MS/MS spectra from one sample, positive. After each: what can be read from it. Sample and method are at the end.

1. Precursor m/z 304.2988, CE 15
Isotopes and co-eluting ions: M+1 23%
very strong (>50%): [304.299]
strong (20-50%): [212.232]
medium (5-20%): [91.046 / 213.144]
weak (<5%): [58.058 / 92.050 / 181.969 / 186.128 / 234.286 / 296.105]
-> Best ion formula, uncertain: C21H38N+. Observed at 462 s.

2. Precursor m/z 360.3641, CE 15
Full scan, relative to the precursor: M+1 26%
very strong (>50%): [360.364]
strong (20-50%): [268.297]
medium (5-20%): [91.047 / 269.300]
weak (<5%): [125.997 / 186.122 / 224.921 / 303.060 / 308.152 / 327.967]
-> The ion is C25H46N+. Likely class: Benzene and substituted derivatives. This scan alone may not settle the call. Observed at 461 s.

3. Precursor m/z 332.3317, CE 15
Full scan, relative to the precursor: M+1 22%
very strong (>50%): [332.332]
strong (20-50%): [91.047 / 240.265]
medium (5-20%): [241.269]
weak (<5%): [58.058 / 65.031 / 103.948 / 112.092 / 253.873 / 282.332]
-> The ion is C23H42N+. Likely class: Benzene and substituted derivatives. This scan alone may not settle the call. Observed at 468 s.

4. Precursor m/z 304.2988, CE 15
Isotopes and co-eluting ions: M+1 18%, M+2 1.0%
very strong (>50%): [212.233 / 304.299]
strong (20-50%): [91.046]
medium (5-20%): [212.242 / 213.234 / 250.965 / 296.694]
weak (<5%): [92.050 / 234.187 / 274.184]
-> The ion is C21H38N+. This scan alone may not settle the call. Much of the strong signal is not assigned to this ion. Observed at 457 s.

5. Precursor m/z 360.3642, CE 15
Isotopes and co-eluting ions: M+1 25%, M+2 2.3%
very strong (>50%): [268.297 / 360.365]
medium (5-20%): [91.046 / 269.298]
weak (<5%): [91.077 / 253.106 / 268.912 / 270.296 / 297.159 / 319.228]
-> The ion is C25H46N+. Likely class: Benzene and substituted derivatives. This scan alone may not settle the call. Observed at 469 s.

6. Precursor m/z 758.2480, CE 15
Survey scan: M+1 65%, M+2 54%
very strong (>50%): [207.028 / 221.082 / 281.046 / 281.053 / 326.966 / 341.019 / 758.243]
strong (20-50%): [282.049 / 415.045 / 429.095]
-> No annotation. Observed at 463 s.

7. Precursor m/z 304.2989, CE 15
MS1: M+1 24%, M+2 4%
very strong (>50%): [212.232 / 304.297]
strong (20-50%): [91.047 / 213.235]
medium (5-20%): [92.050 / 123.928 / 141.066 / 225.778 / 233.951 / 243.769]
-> The ion is C21H38N+. This scan alone may not settle the call. Much of the strong signal is not assigned to this ion. Observed at 468 s.

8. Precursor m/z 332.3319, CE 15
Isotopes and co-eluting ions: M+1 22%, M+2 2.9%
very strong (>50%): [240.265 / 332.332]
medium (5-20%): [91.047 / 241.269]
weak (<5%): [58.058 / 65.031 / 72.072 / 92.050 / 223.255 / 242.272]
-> The ion is C23H42N+. This scan alone may not settle the call. Observed at 463 s.

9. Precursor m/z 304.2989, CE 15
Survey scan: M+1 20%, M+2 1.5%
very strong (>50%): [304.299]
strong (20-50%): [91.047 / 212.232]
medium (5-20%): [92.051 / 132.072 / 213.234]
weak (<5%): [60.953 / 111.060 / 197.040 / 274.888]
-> The ion is C21H38N+. Observed at 463 s.

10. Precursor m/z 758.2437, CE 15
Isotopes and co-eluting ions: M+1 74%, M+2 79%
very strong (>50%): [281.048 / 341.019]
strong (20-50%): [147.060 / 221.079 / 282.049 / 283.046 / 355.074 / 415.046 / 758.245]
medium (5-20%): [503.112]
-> Reads as siloxane background ion. This scan alone may not settle the call. Observed at 470 s.

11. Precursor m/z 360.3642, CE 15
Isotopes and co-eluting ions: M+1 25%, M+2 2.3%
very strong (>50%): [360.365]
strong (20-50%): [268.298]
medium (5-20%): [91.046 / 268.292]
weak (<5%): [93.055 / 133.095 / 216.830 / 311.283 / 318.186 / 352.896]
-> [M]+ of C25H46N; probably Cetalkonium, CCCCCCCCCCCCCCCC[N+](C)(C)Cc1ccccc1 or a near isomer. This scan alone may not settle the call. Observed at 468 s.
Chance of each structure for C25H46N [M]+: 77% Cetalkonium, CCCCCCCCCCCCCCCC[N+](C)(C)Cc1ccccc1; 23% none of these

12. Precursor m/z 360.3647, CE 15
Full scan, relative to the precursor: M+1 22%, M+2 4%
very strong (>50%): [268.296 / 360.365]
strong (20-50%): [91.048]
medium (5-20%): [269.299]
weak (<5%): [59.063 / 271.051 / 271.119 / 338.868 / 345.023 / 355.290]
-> The ion is C25H46N+. This scan alone may not settle the call. Observed at 458 s.

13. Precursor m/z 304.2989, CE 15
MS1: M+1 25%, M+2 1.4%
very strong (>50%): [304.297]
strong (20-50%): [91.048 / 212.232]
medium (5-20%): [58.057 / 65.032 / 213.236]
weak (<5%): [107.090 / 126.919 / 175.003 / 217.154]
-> The ion is C21H38N+. This scan alone may not settle the call. Observed at 459 s.

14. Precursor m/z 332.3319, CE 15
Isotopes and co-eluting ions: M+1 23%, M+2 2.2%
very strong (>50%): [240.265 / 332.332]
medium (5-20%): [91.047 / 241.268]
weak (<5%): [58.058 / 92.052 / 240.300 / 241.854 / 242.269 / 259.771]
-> [M]+ of C23H42N; probably Benzyl-dimethyl-tetradecylammonium, CCCCCCCCCCCCCC[N+](C)(C)Cc1ccccc1 or a near isomer. Likely class: Benzene and substituted derivatives. This scan alone may not settle the call. Observed at 460 s.
Chance of each structure for C23H42N [M]+: 90% Benzyl-dimethyl-tetradecylammonium, CCCCCCCCCCCCCC[N+](C)(C)Cc1ccccc1; 10% none of these

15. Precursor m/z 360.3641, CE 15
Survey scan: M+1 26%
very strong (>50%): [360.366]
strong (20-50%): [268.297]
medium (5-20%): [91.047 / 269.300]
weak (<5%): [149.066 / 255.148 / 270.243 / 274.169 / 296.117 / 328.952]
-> The ion is C25H46N+. This scan alone may not settle the call. Observed at 462 s.

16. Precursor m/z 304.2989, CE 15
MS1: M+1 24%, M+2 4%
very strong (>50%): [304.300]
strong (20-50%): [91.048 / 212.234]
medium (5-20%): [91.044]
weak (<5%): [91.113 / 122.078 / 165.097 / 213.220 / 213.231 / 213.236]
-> The ion is C21H38N+. This scan alone may not settle the call. Observed at 469 s.

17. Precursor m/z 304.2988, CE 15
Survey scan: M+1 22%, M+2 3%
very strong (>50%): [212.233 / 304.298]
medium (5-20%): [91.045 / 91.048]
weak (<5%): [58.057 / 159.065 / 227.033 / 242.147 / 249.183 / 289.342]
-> The ion is C21H38N+. This scan alone may not settle the call. Observed at 466 s.

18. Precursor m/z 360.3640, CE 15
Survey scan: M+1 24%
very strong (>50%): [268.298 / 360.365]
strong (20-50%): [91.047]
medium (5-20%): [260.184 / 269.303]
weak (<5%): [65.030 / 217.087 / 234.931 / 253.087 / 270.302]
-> The ion is C25H46N+. Likely class: Benzene and substituted derivatives. This scan alone may not settle the call. Observed at 466 s.

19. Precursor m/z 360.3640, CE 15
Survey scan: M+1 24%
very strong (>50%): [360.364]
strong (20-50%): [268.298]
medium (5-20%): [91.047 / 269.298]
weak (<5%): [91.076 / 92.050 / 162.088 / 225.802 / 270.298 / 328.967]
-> The ion is C25H46N+. Likely class: Benzene and substituted derivatives. This scan alone may not settle the call. Observed at 467 s.

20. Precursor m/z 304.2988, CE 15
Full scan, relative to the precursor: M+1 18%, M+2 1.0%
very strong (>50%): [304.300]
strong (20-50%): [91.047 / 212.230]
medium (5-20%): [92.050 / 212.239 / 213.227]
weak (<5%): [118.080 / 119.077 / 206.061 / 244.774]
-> The ion is C21H38N+. Observed at 458 s.

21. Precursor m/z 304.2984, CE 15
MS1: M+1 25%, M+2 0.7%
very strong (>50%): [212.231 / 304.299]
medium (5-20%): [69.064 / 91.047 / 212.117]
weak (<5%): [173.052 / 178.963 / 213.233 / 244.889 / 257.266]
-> The ion is C21H38N+. This scan alone may not settle the call. Observed at 456 s.

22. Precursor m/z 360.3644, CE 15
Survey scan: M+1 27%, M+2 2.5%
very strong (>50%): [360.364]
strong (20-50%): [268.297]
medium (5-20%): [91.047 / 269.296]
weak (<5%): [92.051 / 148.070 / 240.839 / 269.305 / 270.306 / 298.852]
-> [M]+ of C25H46N; a weak lead is Cetalkonium, CCCCCCCCCCCCCCCC[N+](C)(C)Cc1ccccc1 or something close to it. Observed at 463 s.
Chance of each structure for C25H46N [M]+: 64% Cetalkonium, CCCCCCCCCCCCCCCC[N+](C)(C)Cc1ccccc1; 36% none of these

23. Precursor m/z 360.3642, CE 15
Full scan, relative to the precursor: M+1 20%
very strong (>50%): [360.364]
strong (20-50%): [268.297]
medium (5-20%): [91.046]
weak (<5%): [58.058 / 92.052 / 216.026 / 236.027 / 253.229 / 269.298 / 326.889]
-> The ion is C25H46N+. Likely class: Benzene and substituted derivatives. This scan alone may not settle the call. Observed at 470 s.

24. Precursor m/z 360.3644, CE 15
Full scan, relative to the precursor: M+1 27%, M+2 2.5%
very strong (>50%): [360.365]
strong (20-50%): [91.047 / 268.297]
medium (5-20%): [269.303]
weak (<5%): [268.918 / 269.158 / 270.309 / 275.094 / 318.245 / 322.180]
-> The ion is C25H46N+. Likely class: Benzene and substituted derivatives. This scan alone may not settle the call. Observed at 464 s.

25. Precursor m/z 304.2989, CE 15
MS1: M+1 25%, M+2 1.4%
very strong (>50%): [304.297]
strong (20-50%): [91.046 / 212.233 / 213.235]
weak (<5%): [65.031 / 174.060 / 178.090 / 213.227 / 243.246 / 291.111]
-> The ion is C21H38N+. This scan alone may not settle the call. Much of the strong signal is not assigned to this ion. Observed at 460 s.

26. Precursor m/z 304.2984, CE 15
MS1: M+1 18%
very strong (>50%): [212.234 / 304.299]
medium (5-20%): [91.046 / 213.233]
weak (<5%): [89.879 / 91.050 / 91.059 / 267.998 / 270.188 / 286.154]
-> Benzododecinium, CCCCCCCCCCCC[N+](C)(C)Cc1ccccc1 or a close isomer (C21H38N, [M]+). Likely class: Benzene and substituted derivatives. This scan alone may not settle the call. Observed at 470 s.
Chance of each structure for C21H38N [M]+: 91% Benzododecinium, CCCCCCCCCCCC[N+](C)(C)Cc1ccccc1; 9% none of these

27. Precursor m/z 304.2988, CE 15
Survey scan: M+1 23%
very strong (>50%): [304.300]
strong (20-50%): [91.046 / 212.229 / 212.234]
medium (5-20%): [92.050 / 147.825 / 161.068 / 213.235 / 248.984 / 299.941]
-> [M]+ of C21H38N; a weak lead is Benzododecinium, CCCCCCCCCCCC[N+](C)(C)Cc1ccccc1 or something close to it. Observed at 461 s.

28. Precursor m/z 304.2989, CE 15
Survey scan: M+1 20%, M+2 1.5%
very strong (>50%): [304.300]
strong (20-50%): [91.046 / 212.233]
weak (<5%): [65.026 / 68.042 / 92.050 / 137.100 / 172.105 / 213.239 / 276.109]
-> The ion is C21H38N+. This scan alone may not settle the call. Observed at 464 s.

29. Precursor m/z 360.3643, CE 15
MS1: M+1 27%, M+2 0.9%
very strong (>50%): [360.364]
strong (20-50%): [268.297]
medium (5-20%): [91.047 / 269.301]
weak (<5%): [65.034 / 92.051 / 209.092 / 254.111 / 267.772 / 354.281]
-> [M]+ of C25H46N; a weak lead is Cetalkonium, CCCCCCCCCCCCCCCC[N+](C)(C)Cc1ccccc1 or something close to it. Observed at 460 s.
Chance of each structure for C25H46N [M]+: 65% Cetalkonium, CCCCCCCCCCCCCCCC[N+](C)(C)Cc1ccccc1; 35% none of these

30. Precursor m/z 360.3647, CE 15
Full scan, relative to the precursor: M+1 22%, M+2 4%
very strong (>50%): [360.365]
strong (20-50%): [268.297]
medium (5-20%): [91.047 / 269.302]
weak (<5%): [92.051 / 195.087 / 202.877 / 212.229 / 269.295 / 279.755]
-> The ion is C25H46N+. Likely class: Benzene and substituted derivatives. This scan alone may not settle the call. Observed at 457 s.

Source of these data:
Acquired on: Waters SYNAPT G2-S
